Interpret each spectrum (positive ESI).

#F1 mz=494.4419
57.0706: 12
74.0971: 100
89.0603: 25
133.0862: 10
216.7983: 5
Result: Best ion formula, uncertain: C27H60NO6+. Observed at 659 s.
Peak formulas, by exact mass: 57.0706 C4H9+

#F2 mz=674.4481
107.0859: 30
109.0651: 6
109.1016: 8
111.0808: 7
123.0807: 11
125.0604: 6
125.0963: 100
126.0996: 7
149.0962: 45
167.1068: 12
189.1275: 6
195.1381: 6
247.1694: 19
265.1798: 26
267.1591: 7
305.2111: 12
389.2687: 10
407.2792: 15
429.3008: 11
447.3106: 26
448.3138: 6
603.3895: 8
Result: [M+NH4]+ of C35H60O11; a weak lead is Monensin B, COC(C(C)C(=O)O)C(C)C1OC2(CCC(C)(C3CCC(C)(C4OC(C5OC(O)(CO)C(C)CC5C)CC4C)O3)O2)CC(O)C1C or something close to it. Class: Fatty Acyls. Observed at 660 s.
Possible structures for C35H60O11 [M+NH4]+ (probability): Monensin B, COC(C(C)C(=O)O)C(C)C1OC2(CCC(C)(C3CCC(C)(C4OC(C5OC(O)(CO)C(C)CC5C)CC4C)O3)O2)CC(O)C1C: 0.42; CCC1(C2OC(C3OC(O)(CO)C(C)CC3C)CC2C)CCC(C2(C)CCC3(CC(O)C(C)C(C(C)C(O)C(C)C(=O)O)O3)O2)O1: 0.05; something else: 0.53
Peak formulas, by exact mass: 107.0859 C8H11+; 109.0651 C7H9O+; 109.1016 C8H13+; 111.0808 C7H11O+; 123.0807 C8H11O+; 125.0604 C7H9O2+; 125.0963 C8H13O+; 149.0962 C10H13O+; 167.1068 C10H15O2+; 189.1275 C13H17O+; 195.1381 C12H19O2+; 247.1694 C16H23O2+; 265.1798 C16H25O3+; 267.1591 C15H23O4+; 305.2111 C19H29O3+; 407.2792 C24H39O5+; 603.3895 C35H55O8+ loss of H9NO3

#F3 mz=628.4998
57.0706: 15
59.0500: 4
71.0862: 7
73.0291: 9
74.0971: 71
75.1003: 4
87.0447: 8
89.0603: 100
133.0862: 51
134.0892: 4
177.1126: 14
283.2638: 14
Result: Best ion formula, uncertain: C32H70NO10+. Class: Organooxygen compounds. Observed at 662 s.
Peak formulas, by exact mass: 57.0706 C4H9+; 59.0500 C3H7O+; 71.0862 C5H11+; 73.0291 C3H5O2+; 87.0447 C4H7O2+; 89.0603 C4H9O2+; 133.0862 C6H13O3+; 177.1126 C8H17O4+; 283.2638 C18H35O2+

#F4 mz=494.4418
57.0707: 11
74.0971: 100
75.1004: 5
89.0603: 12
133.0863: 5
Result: Best ion formula, uncertain: C27H60NO6+. Observed at 665 s.
Peak formulas, by exact mass: 57.0707 C4H9+

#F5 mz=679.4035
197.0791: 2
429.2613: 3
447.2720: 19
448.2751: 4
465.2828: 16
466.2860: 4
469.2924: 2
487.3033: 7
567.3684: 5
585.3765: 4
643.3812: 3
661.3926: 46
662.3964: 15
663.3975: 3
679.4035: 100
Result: [M+Na]+ of C35H60O11; a weak lead is Monensin B, COC(C(C)C(=O)O)C(C)C1OC2(CCC(C)(C3CCC(C)(C4OC(C5OC(O)(CO)C(C)CC5C)CC4C)O3)O2)CC(O)C1C or something close to it. Class: Fatty Acyls. Observed at 665 s.
Possible structures for C35H60O11 [M+Na]+ (probability): Monensin B, COC(C(C)C(=O)O)C(C)C1OC2(CCC(C)(C3CCC(C)(C4OC(C5OC(O)(CO)C(C)CC5C)CC4C)O3)O2)CC(O)C1C: 0.43; something else: 0.57
Peak formulas, by exact mass: 197.0791 C8H14NaO4+; 429.2613 C24H38NaO5+; 447.2720 C24H40NaO6+; 465.2828 C24H42NaO7+; 469.2924 C27H42NaO5+; 487.3033 C27H44NaO6+ loss of C8H16O5; 585.3765 C33H54NaO7+ loss of C2H6O4; 661.3926 C35H58NaO10+ loss of H2O; 679.4035 C35H60NaO11+ precursor

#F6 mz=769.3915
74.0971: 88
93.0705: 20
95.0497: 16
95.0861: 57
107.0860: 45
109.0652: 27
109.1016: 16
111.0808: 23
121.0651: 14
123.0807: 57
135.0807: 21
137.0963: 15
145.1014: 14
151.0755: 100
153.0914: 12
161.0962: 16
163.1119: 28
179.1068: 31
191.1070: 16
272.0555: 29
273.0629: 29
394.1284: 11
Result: [M+H]+ of C41H56N2O12; a weak lead is CCCNCc1c2c(O)c3c(O)c(C)c4c(c3c1O)C(=O)C(C)(OC=CC(OC)C(C)C(OC(C)=O)C(C)C(O)C(C)C(O)C(C)C=CC=C(C)C(=O)N2)O4 or something close to it. Observed at 666 s.
Possible structures for C41H56N2O12 [M+H]+ (probability): CCN(CC)C(=O)COc1cc2c(O)c3c(O)c(C)c4c(c13)C(=O)C(C)(OC=CC(OC)C(C)C(O)C(C)C(O)C(C)C(O)C(C)C=CC=C(C)C(=O)N2)O4: 0.29; CCCNCc1c2c(O)c3c(O)c(C)c4c(c3c1O)C(=O)C(C)(OC=CC(OC)C(C)C(OC(C)=O)C(C)C(O)C(C)C(O)C(C)C=CC=C(C)C(=O)N2)O4: 0.07; something else: 0.64
Peak formulas, by exact mass: 74.0971 C4H12N+; 93.0705 C7H9+; 95.0497 C6H7O+; 95.0861 C7H11+; 107.0860 C8H11+; 109.0652 C7H9O+; 109.1016 C8H13+; 111.0808 C7H11O+; 121.0651 C8H9O+; 123.0807 C8H11O+; 135.0807 C9H11O+; 137.0963 C9H13O+; 145.1014 C11H13+; 151.0755 C9H11O2+; 153.0914 C9H13O2+; 161.0962 C11H13O+; 163.1119 C11H15O+; 179.1068 C11H15O2+; 191.1070 C12H15O2+; 272.0555 C14H10NO5+; 273.0629 C14H11NO5+•; 394.1284 C22H20NO6+

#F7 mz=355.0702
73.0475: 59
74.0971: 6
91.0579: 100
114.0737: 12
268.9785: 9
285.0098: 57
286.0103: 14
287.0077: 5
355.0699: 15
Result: Reads as siloxane background ion. Observed at 668 s.

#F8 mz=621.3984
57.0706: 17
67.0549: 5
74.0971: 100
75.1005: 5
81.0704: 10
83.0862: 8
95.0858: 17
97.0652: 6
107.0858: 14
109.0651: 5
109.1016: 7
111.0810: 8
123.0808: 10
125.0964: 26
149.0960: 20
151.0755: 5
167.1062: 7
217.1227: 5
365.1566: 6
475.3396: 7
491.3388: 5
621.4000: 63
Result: Best ion formula, uncertain: C35H57O9+. A better scan would help confirm this. Observed at 670 s.
Peak formulas, by exact mass: 57.0706 C4H9+; 67.0549 C5H7+; 81.0704 C6H9+; 83.0862 C6H11+; 95.0858 C7H11+; 97.0652 C6H9O+; 107.0858 C8H11+; 109.0651 C7H9O+; 109.1016 C8H13+; 111.0810 C7H11O+; 123.0808 C8H11O+; 125.0964 C8H13O+; 149.0960 C10H13O+; 151.0755 C9H11O2+; 167.1062 C10H15O2+; 217.1227 C14H17O2+; 491.3388 C29H47O6+ loss of C6H10O3; 621.4000 C35H57O9+ precursor

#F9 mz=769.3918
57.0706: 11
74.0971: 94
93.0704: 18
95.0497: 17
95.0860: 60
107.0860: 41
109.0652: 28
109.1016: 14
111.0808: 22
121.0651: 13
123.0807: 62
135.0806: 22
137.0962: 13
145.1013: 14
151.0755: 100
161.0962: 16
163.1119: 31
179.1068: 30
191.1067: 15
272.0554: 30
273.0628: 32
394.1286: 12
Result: [M+H]+ of C41H56N2O12; a weak lead is CCCNCc1c2c(O)c3c(O)c(C)c4c(c3c1O)C(=O)C(C)(OC=CC(OC)C(C)C(OC(C)=O)C(C)C(O)C(C)C(O)C(C)C=CC=C(C)C(=O)N2)O4 or something close to it. Observed at 671 s.
Possible structures for C41H56N2O12 [M+H]+ (probability): CCN(CC)C(=O)COc1cc2c(O)c3c(O)c(C)c4c(c13)C(=O)C(C)(OC=CC(OC)C(C)C(O)C(C)C(O)C(C)C(O)C(C)C=CC=C(C)C(=O)N2)O4: 0.29; CCCNCc1c2c(O)c3c(O)c(C)c4c(c3c1O)C(=O)C(C)(OC=CC(OC)C(C)C(OC(C)=O)C(C)C(O)C(C)C(O)C(C)C=CC=C(C)C(=O)N2)O4: 0.07; something else: 0.64
Peak formulas, by exact mass: 57.0706 C4H9+; 74.0971 C4H12N+; 93.0704 C7H9+; 95.0497 C6H7O+; 95.0860 C7H11+; 107.0860 C8H11+; 109.0652 C7H9O+; 109.1016 C8H13+; 111.0808 C7H11O+; 121.0651 C8H9O+; 123.0807 C8H11O+; 135.0806 C9H11O+; 137.0962 C9H13O+; 145.1013 C11H13+; 151.0755 C9H11O2+; 161.0962 C11H13O+; 163.1119 C11H15O+; 179.1068 C11H15O2+; 191.1067 C12H15O2+; 272.0554 C14H10NO5+; 273.0628 C14H11NO5+•; 394.1286 C22H20NO6+

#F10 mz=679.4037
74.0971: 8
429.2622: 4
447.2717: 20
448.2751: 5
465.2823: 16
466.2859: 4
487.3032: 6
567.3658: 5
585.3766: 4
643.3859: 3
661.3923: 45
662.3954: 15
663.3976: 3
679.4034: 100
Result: [M+Na]+ of C35H60O11; a weak lead is Monensin B, COC(C(C)C(=O)O)C(C)C1OC2(CCC(C)(C3CCC(C)(C4OC(C5OC(O)(CO)C(C)CC5C)CC4C)O3)O2)CC(O)C1C or something close to it. Class: Fatty Acyls. Observed at 671 s.
Possible structures for C35H60O11 [M+Na]+ (probability): Monensin B, COC(C(C)C(=O)O)C(C)C1OC2(CCC(C)(C3CCC(C)(C4OC(C5OC(O)(CO)C(C)CC5C)CC4C)O3)O2)CC(O)C1C: 0.36; something else: 0.64
Peak formulas, by exact mass: 429.2622 C24H38NaO5+; 447.2717 C24H40NaO6+; 465.2823 C24H42NaO7+; 487.3032 C27H44NaO6+ loss of C8H16O5; 585.3766 C33H54NaO7+ loss of C2H6O4; 661.3923 C35H58NaO10+ loss of H2O; 679.4034 C35H60NaO11+ precursor

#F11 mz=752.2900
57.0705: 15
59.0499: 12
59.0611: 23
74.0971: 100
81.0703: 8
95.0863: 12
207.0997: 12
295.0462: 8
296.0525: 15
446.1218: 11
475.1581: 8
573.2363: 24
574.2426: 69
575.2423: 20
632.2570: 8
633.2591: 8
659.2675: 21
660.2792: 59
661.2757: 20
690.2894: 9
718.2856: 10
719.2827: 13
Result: Ion C37H47NNaO14+, likely [M+Na]+ of C37H47NO14; structure open. Observed at 672 s.
Peak formulas, by exact mass: 57.0705 C4H9+; 59.0499 C3H7O+; 74.0971 C4H12N+; 81.0703 C6H9+; 95.0863 C7H11+; 207.0997 C10H16NaO3+; 295.0462 C13H11O8+; 296.0525 C14H11NNaO5+; 446.1218 C23H21NNaO7+; 475.1581 C22H28NaO10+; 574.2426 C31H37NNaO8+ loss of C6H10O6; 659.2675 C32H44NaO13+ loss of C5H3NO; 660.2792 C35H43NNaO10+ loss of C2H4O4; 661.2757 C33H43NO13+•; 690.2894 C36H45NNaO11+ loss of CH2O3

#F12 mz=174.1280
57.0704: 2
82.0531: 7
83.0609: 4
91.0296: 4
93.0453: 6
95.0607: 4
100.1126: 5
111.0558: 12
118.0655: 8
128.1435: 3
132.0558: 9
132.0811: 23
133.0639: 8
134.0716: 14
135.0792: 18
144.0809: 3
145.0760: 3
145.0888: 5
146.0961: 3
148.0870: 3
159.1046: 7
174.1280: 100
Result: Ion formula C12H16N+; adduct and structure open. A better scan would help confirm this. Observed at 672 s.

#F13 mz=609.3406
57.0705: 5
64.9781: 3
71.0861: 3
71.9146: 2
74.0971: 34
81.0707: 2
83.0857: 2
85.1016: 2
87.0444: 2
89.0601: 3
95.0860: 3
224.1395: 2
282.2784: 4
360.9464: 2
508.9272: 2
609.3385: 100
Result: Low-mass fragments fit 95.0860 C7H11+, 89.0601 C4H9O2+, 87.0444 C4H7O2+, 85.1016 C6H13+, 83.0857 C6H11+. Observed at 673 s.

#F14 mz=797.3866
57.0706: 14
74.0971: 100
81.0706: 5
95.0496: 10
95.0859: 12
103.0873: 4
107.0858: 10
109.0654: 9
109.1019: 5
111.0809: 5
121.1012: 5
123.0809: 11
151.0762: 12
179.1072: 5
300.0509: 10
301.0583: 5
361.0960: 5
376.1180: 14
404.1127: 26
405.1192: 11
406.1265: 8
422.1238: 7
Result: Best ion formula, uncertain: C42H57N2O13+. A better scan would help confirm this. Observed at 675 s.
Peak formulas, by exact mass: 57.0706 C4H9+; 74.0971 C4H12N+; 81.0706 C6H9+; 95.0496 C6H7O+; 95.0859 C7H11+; 103.0873 C4H11N2O+; 107.0858 C8H11+; 109.0654 C7H9O+; 109.1019 C8H13+; 111.0809 C7H11O+; 121.1012 C9H13+; 123.0809 C8H11O+; 151.0762 C9H11O2+; 179.1072 C11H15O2+; 300.0509 C15H10NO6+; 376.1180 C22H18NO5+; 404.1127 C23H18NO6+; 405.1192 C20H21O9+; 422.1238 C23H20NO7+

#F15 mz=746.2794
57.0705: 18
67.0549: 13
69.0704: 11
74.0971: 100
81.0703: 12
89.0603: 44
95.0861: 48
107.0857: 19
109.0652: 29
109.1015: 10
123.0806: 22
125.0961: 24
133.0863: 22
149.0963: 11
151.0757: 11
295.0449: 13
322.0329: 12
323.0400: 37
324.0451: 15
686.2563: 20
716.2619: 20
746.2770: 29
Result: Low-mass fragments fit 151.0757 C9H11O2+, 149.0963 C10H13O+, 133.0863 C6H13O3+, 125.0961 C8H13O+, 123.0806 C8H11O+, 109.1015 C8H13+, 109.0652 C7H9O+, 107.0857 C8H11+, 95.0861 C7H11+, 89.0603 C4H9O2+, 81.0703 C6H9+, 69.0704 C5H9+. Observed at 675 s.

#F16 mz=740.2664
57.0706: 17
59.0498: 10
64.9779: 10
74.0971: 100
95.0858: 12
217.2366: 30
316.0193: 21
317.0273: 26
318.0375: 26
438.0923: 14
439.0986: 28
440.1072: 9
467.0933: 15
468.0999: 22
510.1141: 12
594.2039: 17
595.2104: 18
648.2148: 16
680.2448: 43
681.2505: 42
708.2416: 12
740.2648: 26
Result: Precursor loses CH4O to 708.2416, C2H4O2 to 680.2448. Low-mass fragments fit 95.0858 C7H11+. Observed at 676 s.

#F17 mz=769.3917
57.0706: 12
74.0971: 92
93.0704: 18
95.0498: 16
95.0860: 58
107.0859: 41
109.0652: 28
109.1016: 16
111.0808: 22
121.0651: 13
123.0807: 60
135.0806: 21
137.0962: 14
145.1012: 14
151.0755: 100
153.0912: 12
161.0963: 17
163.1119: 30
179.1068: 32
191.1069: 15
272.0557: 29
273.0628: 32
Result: [M+H]+ of C41H56N2O12; a weak lead is CCCNCc1c2c(O)c3c(O)c(C)c4c(c3c1O)C(=O)C(C)(OC=CC(OC)C(C)C(OC(C)=O)C(C)C(O)C(C)C(O)C(C)C=CC=C(C)C(=O)N2)O4 or something close to it. Observed at 677 s.
Possible structures for C41H56N2O12 [M+H]+ (probability): CCN(CC)C(=O)COc1cc2c(O)c3c(O)c(C)c4c(c13)C(=O)C(C)(OC=CC(OC)C(C)C(O)C(C)C(O)C(C)C(O)C(C)C=CC=C(C)C(=O)N2)O4: 0.29; CCCNCc1c2c(O)c3c(O)c(C)c4c(c3c1O)C(=O)C(C)(OC=CC(OC)C(C)C(OC(C)=O)C(C)C(O)C(C)C(O)C(C)C=CC=C(C)C(=O)N2)O4: 0.07; something else: 0.64
Peak formulas, by exact mass: 57.0706 C4H9+; 74.0971 C4H12N+; 93.0704 C7H9+; 95.0498 C6H7O+; 95.0860 C7H11+; 107.0859 C8H11+; 109.0652 C7H9O+; 109.1016 C8H13+; 111.0808 C7H11O+; 121.0651 C8H9O+; 123.0807 C8H11O+; 135.0806 C9H11O+; 137.0962 C9H13O+; 145.1012 C11H13+; 151.0755 C9H11O2+; 153.0912 C9H13O2+; 161.0963 C11H13O+; 163.1119 C11H15O+; 179.1068 C11H15O2+; 191.1069 C12H15O2+; 272.0557 C14H10NO5+; 273.0628 C14H11NO5+•

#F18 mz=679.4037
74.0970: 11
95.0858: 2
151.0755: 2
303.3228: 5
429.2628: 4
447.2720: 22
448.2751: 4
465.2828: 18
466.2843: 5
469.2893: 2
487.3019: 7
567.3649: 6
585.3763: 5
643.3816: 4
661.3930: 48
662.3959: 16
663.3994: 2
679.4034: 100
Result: [M+Na]+ of C35H60O11; a weak lead is Monensin B, COC(C(C)C(=O)O)C(C)C1OC2(CCC(C)(C3CCC(C)(C4OC(C5OC(O)(CO)C(C)CC5C)CC4C)O3)O2)CC(O)C1C or something close to it. Class: Fatty Acyls. Observed at 677 s.
Possible structures for C35H60O11 [M+Na]+ (probability): Monensin B, COC(C(C)C(=O)O)C(C)C1OC2(CCC(C)(C3CCC(C)(C4OC(C5OC(O)(CO)C(C)CC5C)CC4C)O3)O2)CC(O)C1C: 0.43; something else: 0.57
Peak formulas, by exact mass: 95.0858 C7H11+; 151.0755 C9H11O2+; 429.2628 C24H38NaO5+; 447.2720 C24H40NaO6+; 465.2828 C24H42NaO7+; 585.3763 C33H54NaO7+ loss of C2H6O4; 661.3930 C35H58NaO10+ loss of H2O; 679.4034 C35H60NaO11+ precursor

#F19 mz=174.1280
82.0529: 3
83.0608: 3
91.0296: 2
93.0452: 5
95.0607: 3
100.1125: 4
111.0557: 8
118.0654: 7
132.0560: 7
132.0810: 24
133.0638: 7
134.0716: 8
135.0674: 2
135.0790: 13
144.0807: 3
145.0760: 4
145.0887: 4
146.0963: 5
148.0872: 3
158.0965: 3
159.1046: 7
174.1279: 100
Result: Ion formula C12H16N+; adduct and structure open. A better scan would help confirm this. Observed at 678 s.

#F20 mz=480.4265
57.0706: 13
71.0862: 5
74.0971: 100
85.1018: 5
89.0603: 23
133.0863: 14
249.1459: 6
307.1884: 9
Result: Best ion formula, uncertain: C26H58NO6+. Class: Organooxygen compounds. Observed at 678 s.
Peak formulas, by exact mass: 57.0706 C4H9+; 71.0862 C5H11+; 85.1018 C6H13+

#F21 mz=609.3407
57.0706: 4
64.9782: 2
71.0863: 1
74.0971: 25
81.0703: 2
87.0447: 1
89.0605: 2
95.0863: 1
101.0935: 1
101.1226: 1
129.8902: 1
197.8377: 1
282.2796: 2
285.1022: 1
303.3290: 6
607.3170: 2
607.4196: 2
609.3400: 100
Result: Low-mass fragments fit 87.0447 C4H7O2+, 81.0703 C6H9+. Observed at 678 s.

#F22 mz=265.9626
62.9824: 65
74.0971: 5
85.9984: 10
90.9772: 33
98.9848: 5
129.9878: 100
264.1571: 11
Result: Reads as inorganic or metal-containing ion. Observed at 680 s.

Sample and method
Acquired on: Q Exactive HF
Preparation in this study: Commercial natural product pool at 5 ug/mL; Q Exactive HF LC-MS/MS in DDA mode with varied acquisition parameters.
Sample metadata: method: DDA, isolation window setting 4; dose: 5 ug/mL; material: commercial natural products pool
Data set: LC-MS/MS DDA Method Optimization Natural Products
